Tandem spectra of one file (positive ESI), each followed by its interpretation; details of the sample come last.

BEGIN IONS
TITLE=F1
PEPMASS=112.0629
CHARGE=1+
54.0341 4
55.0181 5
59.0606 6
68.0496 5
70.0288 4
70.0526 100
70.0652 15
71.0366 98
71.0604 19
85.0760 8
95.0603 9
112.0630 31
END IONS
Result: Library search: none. No confident formula. Neutral losses: C2H2O to 70.0526. Small ions: 95.0603 C5H7N2+, 71.0604 C3H7N2+, 70.0652 C4H8N+, 68.0496 C4H6N+, 59.0606 C2H7N2+, 55.0181 C3H3O+. RT = 6.1 min

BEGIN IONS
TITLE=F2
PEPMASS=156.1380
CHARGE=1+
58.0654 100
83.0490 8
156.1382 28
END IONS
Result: Likely Triacetonamine, CC1(C)CC(=O)CC(C)(C)N1 (C9H17NO, [M+H]+). Likely class: Piperidines. RT = 5.7 min.
Peaks:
  156.1382 C9H18NO+ precursor
  83.0490 C5H7O+ loss of C4H11N
  58.0654 C3H8N+ loss of C6H10O
Chance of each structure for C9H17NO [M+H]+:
  0.86 Triacetonamine, CC1(C)CC(=O)CC(C)(C)N1
  0.14 other

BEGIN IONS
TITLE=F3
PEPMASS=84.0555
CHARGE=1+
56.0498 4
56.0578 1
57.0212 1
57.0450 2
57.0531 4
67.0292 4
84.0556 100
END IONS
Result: Likely formula C3H5N3 ([M+H]+, ion C3H6N3+). RT = 6.1 min

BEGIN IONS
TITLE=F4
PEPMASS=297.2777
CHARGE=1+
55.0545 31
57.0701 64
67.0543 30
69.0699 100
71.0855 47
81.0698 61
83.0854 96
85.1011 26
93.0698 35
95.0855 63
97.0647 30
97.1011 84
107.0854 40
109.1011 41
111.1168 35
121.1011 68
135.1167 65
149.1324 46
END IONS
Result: A weak lead: FA 18:1 methyl ester, C19H36O2, [M+H]+. RT = 6.1 min.
Peaks:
  149.1324 C11H17+
  135.1167 C10H15+
  121.1011 C9H13+
  111.1168 C8H15+
  109.1011 C8H13+
  107.0854 C8H11+
  97.1011 C7H13+
  97.0647 C6H9O+
  95.0855 C7H11+
  93.0698 C7H9+
  85.1011 C6H13+
  83.0854 C6H11+
  81.0698 C6H9+
  71.0855 C5H11+
  69.0699 C5H9+
  67.0543 C5H7+
  57.0701 C4H9+
  55.0545 C4H7+

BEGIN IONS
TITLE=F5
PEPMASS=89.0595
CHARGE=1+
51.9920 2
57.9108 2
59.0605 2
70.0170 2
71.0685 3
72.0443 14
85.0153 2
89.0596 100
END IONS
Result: Ion formula C4H9O2+; adduct and structure open. This ion alone may not settle the call. RT = 6.2 min

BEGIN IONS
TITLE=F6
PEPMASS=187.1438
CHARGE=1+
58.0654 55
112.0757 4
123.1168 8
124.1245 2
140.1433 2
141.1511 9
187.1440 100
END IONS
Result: [M+H]+ of C9H18N2O2; best candidate, uncertain: 2,2,6,6-tetramethyl-4-nitropiperidine, CC1(C)CC([N+](=O)[O-])CC(C)(C)N1. RT = 6.4 min.
Peaks:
  187.1440 C9H19N2O2+ precursor
  112.0757 C6H10NO+ loss of C3H9NO
  58.0654 C3H8N+
Chance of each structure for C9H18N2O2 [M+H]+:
  0.62 2,2,6,6-tetramethyl-4-nitropiperidine, CC1(C)CC([N+](=O)[O-])CC(C)(C)N1
  0.38 other

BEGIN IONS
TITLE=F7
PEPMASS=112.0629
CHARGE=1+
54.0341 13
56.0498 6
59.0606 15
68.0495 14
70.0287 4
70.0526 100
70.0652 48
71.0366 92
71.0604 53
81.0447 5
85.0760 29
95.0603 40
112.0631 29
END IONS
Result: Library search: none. No confident formula. Neutral losses: C2H2O to 70.0526. Small ions: 95.0603 C5H7N2+, 81.0447 C4H5N2+, 71.0604 C3H7N2+, 70.0652 C4H8N+, 68.0495 C4H6N+, 59.0606 C2H7N2+, 56.0498 C3H6N+, 54.0341 C3H4N+. The spectrum may be mixed. RT = 6.9 min

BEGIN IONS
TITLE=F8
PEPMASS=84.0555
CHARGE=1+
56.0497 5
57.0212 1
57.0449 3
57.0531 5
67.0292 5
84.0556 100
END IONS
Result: Likely formula C3H5N3 ([M+H]+, ion C3H6N3+). RT = 7.0 min

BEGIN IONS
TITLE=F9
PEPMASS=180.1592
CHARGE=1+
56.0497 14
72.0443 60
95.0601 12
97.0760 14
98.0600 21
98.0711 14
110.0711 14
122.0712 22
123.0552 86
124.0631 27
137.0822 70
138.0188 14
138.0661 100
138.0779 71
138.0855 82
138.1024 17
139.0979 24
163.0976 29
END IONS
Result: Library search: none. No confident formula. RT = 5.6 min

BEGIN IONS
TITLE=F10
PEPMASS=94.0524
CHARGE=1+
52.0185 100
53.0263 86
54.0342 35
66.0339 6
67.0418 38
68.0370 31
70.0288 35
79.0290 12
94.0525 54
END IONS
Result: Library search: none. No confident formula. Neutral losses: HCN to 67.0418. Small ions: 79.0290 C4H3N2+, 66.0339 C4H4N+, 54.0342 C3H4N+, 52.0185 C3H2N+. RT = 6.1 min

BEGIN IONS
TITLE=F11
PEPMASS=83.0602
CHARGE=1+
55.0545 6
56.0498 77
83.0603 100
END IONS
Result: Likely formula C4H6N2 ([M+H]+, ion C4H7N2+). Likely class: Azoles. RT = 7.0 min.
Peaks:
  83.0603 C4H7N2+ precursor
  56.0498 C3H6N+ loss of HCN
Chance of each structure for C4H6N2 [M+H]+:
  0.20 Fomepizole, Cc1cn[nH]c1
  0.07 4-methylimidazole, Cc1cnc[nH]1
  0.73 other

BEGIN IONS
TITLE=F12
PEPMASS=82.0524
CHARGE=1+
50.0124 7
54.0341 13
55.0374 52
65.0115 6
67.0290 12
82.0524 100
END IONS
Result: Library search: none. No confident formula. Small ions: 67.0290 C3H3N2+, 54.0341 C3H4N+. RT = 6.8 min

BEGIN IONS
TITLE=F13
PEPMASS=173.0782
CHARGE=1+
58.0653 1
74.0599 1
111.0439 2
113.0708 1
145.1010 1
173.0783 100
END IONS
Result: Ion formula C6H14NaO4+; adduct and structure open. This ion alone may not settle the call. RT = 5.6 min

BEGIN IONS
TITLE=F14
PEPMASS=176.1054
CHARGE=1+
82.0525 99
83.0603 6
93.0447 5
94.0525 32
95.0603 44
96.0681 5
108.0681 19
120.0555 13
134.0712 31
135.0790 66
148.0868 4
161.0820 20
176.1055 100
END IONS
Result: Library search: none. No confident formula. Small ions: 161.0820 C8H9N4+, 134.0712 C7H8N3+, 120.0555 C6H6N3+. RT = 6.2 min

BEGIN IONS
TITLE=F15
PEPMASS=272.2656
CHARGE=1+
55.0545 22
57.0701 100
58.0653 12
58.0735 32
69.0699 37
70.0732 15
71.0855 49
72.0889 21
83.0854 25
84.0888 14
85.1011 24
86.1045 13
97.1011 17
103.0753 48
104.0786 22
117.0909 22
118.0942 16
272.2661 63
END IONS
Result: Likely formula C17H34O2 ([M+H]+, ion C17H35O2+). Likely class: Fatty Acyls. What was isolated is the M+1 isotope of that ion. RT = 6.2 min

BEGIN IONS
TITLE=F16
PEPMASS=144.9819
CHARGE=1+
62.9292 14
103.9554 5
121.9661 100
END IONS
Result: Likely inorganic or metal-containing ion. RT = 5.6 min

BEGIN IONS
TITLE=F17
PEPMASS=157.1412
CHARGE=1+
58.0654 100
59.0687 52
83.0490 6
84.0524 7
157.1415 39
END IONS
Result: Likely Triacetonamine, CC1(C)CC(=O)CC(C)(C)N1 (C9H17NO, [M+H]+). What was isolated is the M+1 isotope of that ion. RT = 5.8 min

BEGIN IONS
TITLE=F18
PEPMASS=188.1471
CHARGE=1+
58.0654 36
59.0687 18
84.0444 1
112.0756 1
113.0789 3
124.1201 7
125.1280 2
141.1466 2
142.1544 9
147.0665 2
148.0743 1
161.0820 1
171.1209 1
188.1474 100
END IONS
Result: [M+H]+ of C9H18N2O2; best candidate, uncertain: 2,2,6,6-tetramethyl-4-nitropiperidine, CC1(C)CC([N+](=O)[O-])CC(C)(C)N1. What was isolated is the M+1 isotope of that ion. RT = 6.5 min

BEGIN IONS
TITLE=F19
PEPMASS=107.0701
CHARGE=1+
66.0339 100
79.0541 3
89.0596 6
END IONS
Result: Ion formula C4H11O3+; adduct and structure open. Some main peaks are unassigned, so the spectrum may be mixed. RT = 6.1 min

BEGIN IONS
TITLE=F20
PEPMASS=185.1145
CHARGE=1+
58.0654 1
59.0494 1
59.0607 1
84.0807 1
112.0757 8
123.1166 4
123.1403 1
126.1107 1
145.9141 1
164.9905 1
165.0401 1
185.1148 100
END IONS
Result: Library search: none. No confident formula. Small ions: 112.0757 C6H10NO+, 59.0494 C3H7O+. RT = 5.5 min

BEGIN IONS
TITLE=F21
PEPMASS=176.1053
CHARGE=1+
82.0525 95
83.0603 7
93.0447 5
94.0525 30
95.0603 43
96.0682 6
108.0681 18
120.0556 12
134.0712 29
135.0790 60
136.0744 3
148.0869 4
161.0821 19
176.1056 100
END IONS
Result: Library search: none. No confident formula. Small ions: 161.0821 C8H9N4+, 134.0712 C7H8N3+, 120.0556 C6H6N3+. RT = 7.0 min

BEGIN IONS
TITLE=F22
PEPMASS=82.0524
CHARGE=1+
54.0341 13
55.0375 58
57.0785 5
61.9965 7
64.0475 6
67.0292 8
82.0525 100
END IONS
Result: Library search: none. No confident formula. Small ions: 67.0292 C3H3N2+, 54.0341 C3H4N+. RT = 6.1 min

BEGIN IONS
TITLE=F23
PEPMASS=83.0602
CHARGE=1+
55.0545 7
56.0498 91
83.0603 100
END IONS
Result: Likely formula C4H6N2 ([M+H]+, ion C4H7N2+). Likely class: Azoles. RT = 6.4 min.
Peaks:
  83.0603 C4H7N2+ precursor
  56.0498 C3H6N+ loss of HCN
Chance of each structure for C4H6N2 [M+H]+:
  0.41 Fomepizole, Cc1cn[nH]c1
  0.07 4-methylimidazole, Cc1cnc[nH]1
  0.52 other

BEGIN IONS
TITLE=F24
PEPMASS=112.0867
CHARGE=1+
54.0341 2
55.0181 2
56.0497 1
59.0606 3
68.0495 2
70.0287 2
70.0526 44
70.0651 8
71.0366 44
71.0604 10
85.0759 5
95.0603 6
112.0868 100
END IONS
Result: Likely formula C5H9N3 ([M+H]+, ion C5H10N3+). The spectrum may be mixed. RT = 6.9 min.
Peaks:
  112.0868 C5H10N3+ precursor
  95.0603 C5H7N2+ loss of NH3
  85.0759 C4H9N2+ loss of HCN
  71.0604 C3H7N2+ loss of C2H3N
  70.0651 C4H8N+ loss of CH2N2
  68.0495 C4H6N+ loss of CH4N2
  59.0606 C2H7N2+ loss of C3H3N
  54.0341 C3H4N+ loss of C2H6N2

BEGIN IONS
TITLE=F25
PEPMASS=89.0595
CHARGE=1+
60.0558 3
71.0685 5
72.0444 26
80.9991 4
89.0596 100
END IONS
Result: Best ion formula, uncertain: C4H9O2+. RT = 6.9 min

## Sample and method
Species: Mus musculus
Instrument: Thermo Exactive Plus Orbitrap
Method: HILIC, positive mode
Genotype: wild type
Treatment: cystine starvation plus LPS
Material: bone marrow-derived macrophages
Time: 9 h
Run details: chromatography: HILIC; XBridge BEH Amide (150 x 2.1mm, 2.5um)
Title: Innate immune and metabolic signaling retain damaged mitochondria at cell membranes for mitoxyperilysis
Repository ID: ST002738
